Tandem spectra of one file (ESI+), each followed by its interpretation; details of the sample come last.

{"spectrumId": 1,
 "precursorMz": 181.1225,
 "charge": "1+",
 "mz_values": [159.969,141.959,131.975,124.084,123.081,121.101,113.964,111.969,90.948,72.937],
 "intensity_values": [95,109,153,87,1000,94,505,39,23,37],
 "annotation": ["","","","","C8H11O+ loss of C3H6O","C9H13+ loss of C2H4O2","","","",""]}
ID: Ion formula probably C11H17O2+. Another ion of the same compound would help confirm this. Eluted at 2.5 min.

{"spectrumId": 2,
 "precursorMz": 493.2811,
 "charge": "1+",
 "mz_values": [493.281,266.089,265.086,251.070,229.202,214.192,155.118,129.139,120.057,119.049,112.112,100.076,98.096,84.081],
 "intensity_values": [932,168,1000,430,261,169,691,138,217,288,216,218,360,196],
 "annotation": ["C28H37N4O4+ precursor","","C17H13O3+","C16H11O3+","C11H25N4O+","C11H24N3O+","C8H15N2O+","C7H17N2+","C8H8O+•","C8H7O+","C7H14N+","C5H10NO+","C6H12N+","C5H10N+"]}
ID: Tentatively O=C1C2c3cc(ccc3OC2c2ccc(O)cc2)C2CC(O)=NCCCN1CCCCNCCCN2 or a related isomer (C28H36N4O4, [M+H]+). Class: 2-arylbenzofuran flavonoids. Eluted at 2.5 min.
Candidates for C28H36N4O4 [M+H]+, with the chance of each: 0.37 O=C1C2c3cc(ccc3OC2c2ccc(O)cc2)C2CC(O)=NCCCN1CCCCNCCCN2; 0.08 O=C1CC2NCCCCNCCCN(CCCN1)C(=O)C1c3cc2ccc3OC1c1ccc(O)cc1; 0.08 O=C1CC2NCCCNCCCCN(CCCN1)C(=O)C=Cc1ccc(O)c(c1)Oc1ccc2cc1; 0.06 O=C1CC2NCCCNCCCCN(CCCN1)C(=O)C1c3c(cccc32)OC1c1ccc(O)cc1; 0.41 not listed

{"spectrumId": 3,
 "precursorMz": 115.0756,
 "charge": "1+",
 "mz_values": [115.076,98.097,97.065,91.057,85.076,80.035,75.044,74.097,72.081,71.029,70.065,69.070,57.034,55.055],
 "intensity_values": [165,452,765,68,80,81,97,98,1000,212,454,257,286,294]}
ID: Neutral losses: H2O to 97.065, CH2O2 to 69.070, C2H4O2 to 55.055. Fragments with one fitting formula: 97.065 C6H9O+, 85.076 C4H9N2+, 75.044 C3H7O2+, 70.065 C4H8N+, 69.070 C5H9+, 57.034 C3H5O+, 55.055 C4H7+. Possible markers: 70.065 (proline immonium). Eluted at 2.5 min.

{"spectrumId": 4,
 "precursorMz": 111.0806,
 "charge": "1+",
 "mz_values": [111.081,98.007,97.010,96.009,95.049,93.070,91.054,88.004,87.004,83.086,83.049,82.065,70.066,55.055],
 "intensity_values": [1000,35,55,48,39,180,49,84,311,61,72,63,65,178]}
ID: Neutral losses: H2O to 93.070, CO to 83.086, C2H4 to 83.049. Fragments with one fitting formula: 95.049 C6H7O+, 93.070 C7H9+, 83.086 C6H11+, 83.049 C5H7O+, 82.065 C5H8N+, 70.066 C4H8N+, 55.055 C4H7+. Possible markers: 70.066 (proline immonium). Eluted at 2.5 min.

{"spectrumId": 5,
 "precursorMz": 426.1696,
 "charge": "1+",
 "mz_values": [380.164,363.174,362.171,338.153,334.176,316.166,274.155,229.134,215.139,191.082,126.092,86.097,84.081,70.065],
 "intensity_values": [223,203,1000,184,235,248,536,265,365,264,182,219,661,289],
 "annotation": ["C18H26N3O4S+ loss of CH2O2","","C18H24N3O5+ loss of CH4OS","C16H24N3O3S+ loss of C3H4O3","C17H24N3O4+ loss of C2H4O2S","C17H22N3O3+","C15H20N3O2+","C14H17N2O+","C10H19N2O3+","C10H11N2O2+","C7H12NO+","C5H12N+","C5H10N+","C4H8N+"]}
ID: Ion formula probably C19H28N3O6S+. Eluted at 2.5 min.

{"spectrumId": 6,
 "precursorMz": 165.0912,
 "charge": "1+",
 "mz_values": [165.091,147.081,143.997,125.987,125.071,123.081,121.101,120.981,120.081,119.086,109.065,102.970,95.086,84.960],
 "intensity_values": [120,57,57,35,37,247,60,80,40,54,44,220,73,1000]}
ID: The ion is C10H13O2+. Some main peaks are unassigned, so the spectrum may be mixed. Eluted at 2.5 min.

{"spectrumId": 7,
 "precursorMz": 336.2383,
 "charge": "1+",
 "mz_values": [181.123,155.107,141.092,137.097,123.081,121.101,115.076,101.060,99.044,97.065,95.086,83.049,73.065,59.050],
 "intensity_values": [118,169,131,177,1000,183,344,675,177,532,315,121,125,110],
 "annotation": ["C11H17O2+","C9H15O2+","C8H13O2+","C9H13O+","C8H11O+","C9H13+","C6H11O2+","C5H9O2+","C5H7O2+","C6H9O+","C7H11+","C5H7O+","C4H9O+","C3H7O+"]}
ID: Likely formula C16H30O6 ([M+NH4]+, ion C16H34NO6+). Eluted at 2.5 min.

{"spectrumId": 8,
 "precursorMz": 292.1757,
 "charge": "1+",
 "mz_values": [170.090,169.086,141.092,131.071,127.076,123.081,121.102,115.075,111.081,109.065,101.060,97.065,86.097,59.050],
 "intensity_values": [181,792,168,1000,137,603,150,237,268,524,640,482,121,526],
 "annotation": ["","","C8H13O2+","C6H11O3+","C7H11O2+","C8H11O+","C9H13+","C6H11O2+","C7H11O+","C7H9O+","C5H9O2+","C6H9O+","","C3H7O+"]}
ID: Likely formula C13H22O6 ([M+NH4]+, ion C13H26NO6+). Eluted at 2.5 min.

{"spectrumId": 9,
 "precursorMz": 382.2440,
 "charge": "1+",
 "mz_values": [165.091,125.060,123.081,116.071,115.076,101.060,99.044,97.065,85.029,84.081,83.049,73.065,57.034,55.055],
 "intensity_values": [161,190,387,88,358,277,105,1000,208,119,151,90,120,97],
 "annotation": ["C10H13O2+","C7H9O2+","C8H11O+","","C6H11O2+","C5H9O2+","C5H7O2+","C6H9O+","C4H5O2+","","C5H7O+","C4H9O+","C3H5O+","C4H7+"]}
ID: Likely formula C17H32O8 ([M+NH4]+, ion C17H36NO8+). Eluted at 2.6 min.

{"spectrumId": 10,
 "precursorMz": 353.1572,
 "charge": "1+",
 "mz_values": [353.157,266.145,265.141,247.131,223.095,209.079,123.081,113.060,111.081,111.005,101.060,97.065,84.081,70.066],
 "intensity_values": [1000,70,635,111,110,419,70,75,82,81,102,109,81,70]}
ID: Fragments with one fitting formula: 123.081 C8H11O+, 113.060 C6H9O2+, 111.081 C7H11O+, 101.060 C5H9O2+, 97.065 C6H9O+, 84.081 C5H10N+, 70.066 C4H8N+. Eluted at 2.6 min.

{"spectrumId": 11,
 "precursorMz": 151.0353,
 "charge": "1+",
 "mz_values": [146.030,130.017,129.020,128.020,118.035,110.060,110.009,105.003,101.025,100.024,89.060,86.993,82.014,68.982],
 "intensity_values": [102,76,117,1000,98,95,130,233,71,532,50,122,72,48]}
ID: Probably not a sample metabolite as such: magnesium adduct ion, MgC5H7N2O2+. Eluted at 2.6 min.

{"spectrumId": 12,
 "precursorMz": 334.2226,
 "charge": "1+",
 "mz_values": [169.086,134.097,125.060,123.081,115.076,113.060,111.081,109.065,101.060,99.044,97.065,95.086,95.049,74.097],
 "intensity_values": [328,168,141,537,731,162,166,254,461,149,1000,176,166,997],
 "annotation": ["C9H13O3+","","C7H9O2+","C8H11O+","C6H11O2+","C6H9O2+","C7H11O+","C7H9O+","C5H9O2+","C5H7O2+","C6H9O+","C7H11+","C6H7O+",""]}
ID: Ion formula probably C16H32NO6+. Eluted at 2.6 min.

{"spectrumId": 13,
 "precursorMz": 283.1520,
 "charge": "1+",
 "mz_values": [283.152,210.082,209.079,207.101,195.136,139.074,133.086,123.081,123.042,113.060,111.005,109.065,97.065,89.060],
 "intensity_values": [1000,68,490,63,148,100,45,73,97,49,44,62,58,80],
 "annotation": ["C13H24NaO5+ precursor","","C9H14NaO4+ loss of C4H10O","","C10H20NaO2+ loss of C3H4O3","C6H12NaO2+","C6H13O3+","C8H11O+","C5H8NaO2+","C6H9O2+","C3H4NaO3+","C7H9O+","C6H9O+","C4H9O2+"]}
ID: Likely formula C13H24O5 ([M+Na]+, ion C13H24NaO5+). Eluted at 2.6 min.

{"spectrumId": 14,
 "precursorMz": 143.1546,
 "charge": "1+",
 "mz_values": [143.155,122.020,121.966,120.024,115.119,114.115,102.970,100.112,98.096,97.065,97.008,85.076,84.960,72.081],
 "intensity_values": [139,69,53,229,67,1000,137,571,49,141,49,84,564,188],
 "annotation": ["C8H19N2+ precursor","","","","","","","C6H14N+ loss of C2H5N","C6H12N+ loss of C2H7N","","","C4H9N2+ loss of C4H10","","C4H10N+ loss of C4H9N"]}
ID: Likely formula C8H18N2 ([M+H]+, ion C8H19N2+). Eluted at 2.6 min.

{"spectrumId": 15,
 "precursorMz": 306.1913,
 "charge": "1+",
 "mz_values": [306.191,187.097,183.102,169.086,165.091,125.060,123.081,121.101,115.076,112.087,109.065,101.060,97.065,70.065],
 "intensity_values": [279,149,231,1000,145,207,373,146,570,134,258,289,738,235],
 "annotation": ["C14H28NO6+ precursor","C9H15O4+","","","C10H13O2+","C7H9O2+","C8H11O+","C9H13+","C6H11O2+","","C7H9O+","C5H9O2+","C6H9O+","C4H8N+"]}
ID: Ion formula probably C14H28NO6+. Another ion of the same compound would help confirm this. Eluted at 2.6 min.

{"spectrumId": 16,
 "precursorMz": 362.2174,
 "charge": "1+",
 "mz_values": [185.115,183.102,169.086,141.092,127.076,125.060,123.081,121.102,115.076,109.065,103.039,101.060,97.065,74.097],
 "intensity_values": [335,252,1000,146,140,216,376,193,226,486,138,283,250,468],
 "annotation": ["","C10H15O3+","C9H13O3+","C8H13O2+","C7H11O2+","C7H9O2+","C8H11O+","C9H13+","C6H11O2+","C7H9O+","C4H7O3+","C5H9O2+","C6H9O+",""]}
ID: Ion formula probably C17H32NO7+. Eluted at 2.6 min.

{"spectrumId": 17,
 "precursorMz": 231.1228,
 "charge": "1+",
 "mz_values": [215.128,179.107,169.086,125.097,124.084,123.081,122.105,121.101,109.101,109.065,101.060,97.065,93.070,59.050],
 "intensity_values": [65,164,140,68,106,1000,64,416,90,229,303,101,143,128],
 "annotation": ["","","C9H13O3+ loss of C2H6O2","C8H13O+","","C8H11O+","","C9H13+","C8H13+","C7H9O+","C5H9O2+","C6H9O+","C7H9+","C3H7O+"]}
ID: Ion formula probably C11H19O5+. Eluted at 2.6 min.

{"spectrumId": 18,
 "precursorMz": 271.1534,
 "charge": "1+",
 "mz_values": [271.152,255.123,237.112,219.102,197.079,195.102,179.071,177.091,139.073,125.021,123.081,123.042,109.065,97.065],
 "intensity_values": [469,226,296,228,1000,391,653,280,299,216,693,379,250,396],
 "annotation": ["C14H23O5+ precursor","C13H19O5+ loss of CH4","C13H17O4+ loss of CH6O","C13H15O3+ loss of CH8O2","","C11H15O3+ loss of C3H8O2","","C11H13O2+ loss of C3H10O3","","","C8H11O+","","C7H9O+","C6H9O+"]}
ID: Ion formula probably C14H23O5+. Another ion of the same compound would help confirm this. Eluted at 2.6 min.

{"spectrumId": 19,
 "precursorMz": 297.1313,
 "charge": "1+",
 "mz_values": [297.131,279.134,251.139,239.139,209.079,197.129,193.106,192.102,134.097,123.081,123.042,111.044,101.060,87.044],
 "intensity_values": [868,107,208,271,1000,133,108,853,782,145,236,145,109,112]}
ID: Fragments with one fitting formula: 134.097 C9H12N+, 123.081 C8H11O+, 111.044 C6H7O2+, 101.060 C5H9O2+, 87.044 C4H7O2+. Eluted at 2.7 min.

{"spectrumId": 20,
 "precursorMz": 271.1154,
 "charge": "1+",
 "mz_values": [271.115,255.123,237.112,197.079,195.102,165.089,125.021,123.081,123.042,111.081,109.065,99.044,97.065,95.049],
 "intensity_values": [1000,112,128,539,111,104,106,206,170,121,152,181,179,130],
 "annotation": ["C11H20NaO6+ precursor","","","C8H14NaO4+ loss of C3H6O2","C11H15O3+ loss of H5NaO3","C8H14NaO2+","C4H6NaO3+","C8H11O+","C5H8NaO2+","C7H11O+","C7H9O+","C5H7O2+","C6H9O+","C6H7O+"]}
ID: Likely formula C11H20O6 ([M+Na]+, ion C11H20NaO6+). A better scan would help confirm this. Eluted at 2.7 min.

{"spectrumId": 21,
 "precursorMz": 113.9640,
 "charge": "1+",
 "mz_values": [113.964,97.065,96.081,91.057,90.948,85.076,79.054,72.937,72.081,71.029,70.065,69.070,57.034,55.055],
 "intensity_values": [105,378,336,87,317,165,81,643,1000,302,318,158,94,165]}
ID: No confident match or formula. Eluted at 2.7 min.

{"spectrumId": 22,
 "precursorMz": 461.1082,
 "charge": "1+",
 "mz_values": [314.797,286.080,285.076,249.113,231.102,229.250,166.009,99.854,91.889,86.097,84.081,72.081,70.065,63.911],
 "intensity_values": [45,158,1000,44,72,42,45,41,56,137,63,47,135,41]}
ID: Neutral losses: C6H8O6 to 285.076. Fragments with one fitting formula: 86.097 C5H12N+, 84.081 C5H10N+, 70.065 C4H8N+. Eluted at 2.7 min.

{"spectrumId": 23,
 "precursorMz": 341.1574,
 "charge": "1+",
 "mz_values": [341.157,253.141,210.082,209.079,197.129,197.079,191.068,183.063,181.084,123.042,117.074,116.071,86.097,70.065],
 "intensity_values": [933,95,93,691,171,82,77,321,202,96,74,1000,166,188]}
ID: Fragments with one fitting formula: 116.071 C5H10NO2+, 86.097 C5H12N+, 70.065 C4H8N+. Possible markers: 86.097 (leucine or isoleucine immonium), 70.065 (proline immonium). Eluted at 2.7 min.

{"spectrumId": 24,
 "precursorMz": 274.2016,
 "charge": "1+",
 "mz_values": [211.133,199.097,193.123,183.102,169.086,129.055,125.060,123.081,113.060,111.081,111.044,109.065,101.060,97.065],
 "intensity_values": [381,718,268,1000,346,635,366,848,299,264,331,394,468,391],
 "annotation": ["C12H19O3+ loss of C2H9NO","","C12H17O2+ loss of C2H11NO2","","","C6H9O3+","C7H9O2+","C8H11O+","C6H9O2+","C7H11O+","C6H7O2+","C7H9O+","C5H9O2+","C6H9O+"]}
ID: Ion formula probably C14H28NO4+. Eluted at 2.7 min.

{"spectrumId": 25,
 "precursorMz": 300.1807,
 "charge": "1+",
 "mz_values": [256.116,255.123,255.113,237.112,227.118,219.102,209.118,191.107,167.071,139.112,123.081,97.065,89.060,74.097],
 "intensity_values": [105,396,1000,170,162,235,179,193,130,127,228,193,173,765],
 "annotation": ["","C13H19O5+ loss of C2H7N","","C13H17O4+ loss of C2H9NO","","C13H15O3+ loss of C2H11NO2","C12H17O3+ loss of C3H9NO2","C12H15O2+","C9H11O3+","C9H15O+","C8H11O+","C6H9O+","C4H9O2+",""]}
ID: The ion is C15H26NO5+. Eluted at 2.7 min.

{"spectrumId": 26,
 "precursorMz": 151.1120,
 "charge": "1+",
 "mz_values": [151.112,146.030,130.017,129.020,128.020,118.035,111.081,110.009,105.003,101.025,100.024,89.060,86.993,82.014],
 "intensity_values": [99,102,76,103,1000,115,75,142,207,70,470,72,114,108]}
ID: The ion is C10H15O+. Some main peaks are unassigned, so the spectrum may be mixed. Eluted at 2.7 min.

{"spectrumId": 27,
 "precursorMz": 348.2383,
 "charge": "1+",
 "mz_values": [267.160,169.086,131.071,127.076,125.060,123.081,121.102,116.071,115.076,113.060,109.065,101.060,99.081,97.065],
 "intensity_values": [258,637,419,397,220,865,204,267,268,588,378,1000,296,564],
 "annotation": ["C15H23O4+ loss of C2H11NO2","C9H13O3+","C6H11O3+","C7H11O2+","C7H9O2+","C8H11O+","C9H13+","","C6H11O2+","C6H9O2+","C7H9O+","C5H9O2+","C6H11O+","C6H9O+"]}
ID: Ion formula probably C17H34NO6+. Eluted at 2.7 min.

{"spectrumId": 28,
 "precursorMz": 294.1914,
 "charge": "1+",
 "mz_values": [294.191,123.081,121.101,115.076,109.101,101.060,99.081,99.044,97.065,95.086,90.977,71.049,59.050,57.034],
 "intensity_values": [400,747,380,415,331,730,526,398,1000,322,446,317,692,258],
 "annotation": ["C13H28NO6+ precursor","C8H11O+","C9H13+","C6H11O2+","C8H13+","C5H9O2+","C6H11O+","C5H7O2+","C6H9O+","C7H11+","","C4H7O+","C3H7O+","C3H5O+"]}
ID: Likely formula C13H24O6 ([M+NH4]+, ion C13H28NO6+). Eluted at 2.7 min.

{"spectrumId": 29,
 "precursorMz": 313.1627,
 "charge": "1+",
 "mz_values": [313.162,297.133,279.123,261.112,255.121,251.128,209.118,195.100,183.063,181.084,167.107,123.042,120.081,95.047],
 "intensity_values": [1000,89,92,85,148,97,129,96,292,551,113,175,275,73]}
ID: Fragments with one fitting formula: 120.081 C8H10N+. Possible markers: 120.081 (phenylalanine immonium). Eluted at 2.7 min.

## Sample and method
Sample origin: Mus musculus
MS platform: Q Exactive
Study design: Germ-free reporter mice were mono-colonized with individual gut bacterial strains, and fecal metabolomes were profiled by LC-MS/MS. Germ-free and SPF mice and blanks are included as references.
Sample metadata: treatment: mono-colonized with Paraprevotella clara; material: feces
Project: Mono-Colonized GF Reporter Mice
Repository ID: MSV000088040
